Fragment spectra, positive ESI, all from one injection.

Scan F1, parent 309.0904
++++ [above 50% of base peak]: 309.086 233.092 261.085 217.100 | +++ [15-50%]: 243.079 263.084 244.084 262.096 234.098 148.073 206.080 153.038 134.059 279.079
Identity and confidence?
Precursor loses CH2O to 279.079, CH2O2 to 263.084, CH4S to 261.085. RT 219 s.

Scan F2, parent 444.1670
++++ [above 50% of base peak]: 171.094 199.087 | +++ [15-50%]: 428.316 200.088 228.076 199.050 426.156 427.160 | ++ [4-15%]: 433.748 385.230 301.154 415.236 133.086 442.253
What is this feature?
Ion C24H22N5O4+, likely [M+H]+ of C24H21N5O4; structure open. Some main peaks are unassigned, so the spectrum may be mixed. RT 249 s.

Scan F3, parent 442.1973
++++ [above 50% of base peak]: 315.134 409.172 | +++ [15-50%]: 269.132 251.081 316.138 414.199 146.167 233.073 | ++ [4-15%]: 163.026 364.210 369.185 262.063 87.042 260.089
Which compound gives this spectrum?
No annotation. RT 151 s.

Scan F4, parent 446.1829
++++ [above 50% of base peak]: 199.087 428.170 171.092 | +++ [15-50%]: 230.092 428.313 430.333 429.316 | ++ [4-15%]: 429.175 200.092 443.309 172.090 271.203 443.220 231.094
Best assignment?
[M+H]+ of C24H23N5O4; a weak lead is Fumiquinazoline a, CC1NC2N(C1=O)c1ccccc1C2(O)CC1C(O)=NC(C)c2nc3ccccc3c(=O)n21 or something close to it. (p = 0.64). RT 243 s.
Structure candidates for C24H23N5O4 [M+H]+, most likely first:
Fumiquinazoline a, CC1NC2N(C1=O)c1ccccc1C2(O)CC1C(O)=NC(C)c2nc3ccccc3c(=O)n21 45%
CC1=NC(O)C(CC2(O)c3ccccc3N3C(=O)C(C)NC32)n2c1nc1ccccc1c2=O 8%
not listed 47%
Assigned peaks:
171.092 = C11H11N2+
199.087 = C12H11N2O+
230.092 = C12H12N3O2+
428.170 = C24H22N5O3+ (H2O lost)

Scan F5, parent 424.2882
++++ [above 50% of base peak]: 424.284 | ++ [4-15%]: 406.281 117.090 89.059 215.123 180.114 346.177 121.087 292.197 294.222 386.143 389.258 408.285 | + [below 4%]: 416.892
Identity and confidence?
Small ions: 89.059 C4H9O2+. Possible markers: 89.059 (polyethylene glycol unit). RT 247 s.

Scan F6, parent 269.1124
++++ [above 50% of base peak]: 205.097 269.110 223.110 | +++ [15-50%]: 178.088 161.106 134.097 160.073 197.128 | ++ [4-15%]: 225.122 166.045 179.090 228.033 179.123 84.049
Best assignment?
Precursor loses CO2 to 225.122, CH2O2 + H2O to 205.097. Small ions: 161.106 C10H13N2+. RT 137 s.

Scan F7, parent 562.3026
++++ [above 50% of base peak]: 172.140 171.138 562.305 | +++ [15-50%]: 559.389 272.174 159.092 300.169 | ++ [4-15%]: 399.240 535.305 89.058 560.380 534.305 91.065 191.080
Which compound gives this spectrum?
Precursor loses CO to 534.305. Small ions: 171.138 C10H19O2+, 159.092 C10H11N2+. Possible markers: 159.092 (tryptophan immonium). RT 298 s.

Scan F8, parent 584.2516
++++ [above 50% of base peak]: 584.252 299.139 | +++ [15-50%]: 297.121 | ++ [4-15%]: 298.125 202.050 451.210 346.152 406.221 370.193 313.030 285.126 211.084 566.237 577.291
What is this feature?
No confident match or formula. RT 287 s.

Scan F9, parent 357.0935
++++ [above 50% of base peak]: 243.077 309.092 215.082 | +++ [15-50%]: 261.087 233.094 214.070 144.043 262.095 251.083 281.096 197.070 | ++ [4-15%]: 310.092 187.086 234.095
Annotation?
The ion is C15H21N2O4S2+. RT 220 s.

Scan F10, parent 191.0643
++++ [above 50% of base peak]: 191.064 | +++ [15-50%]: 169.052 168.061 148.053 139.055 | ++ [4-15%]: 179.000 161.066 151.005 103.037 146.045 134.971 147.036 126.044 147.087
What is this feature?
Small ions: 146.045 C5H8NO4+. RT 144 s.

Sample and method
Organism: Homo sapiens
Mass spectrometer: maXis
Study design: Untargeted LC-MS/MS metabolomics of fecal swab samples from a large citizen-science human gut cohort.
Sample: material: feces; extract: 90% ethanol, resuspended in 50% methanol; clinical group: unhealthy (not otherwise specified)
Data set: AmericanGut3K dataset
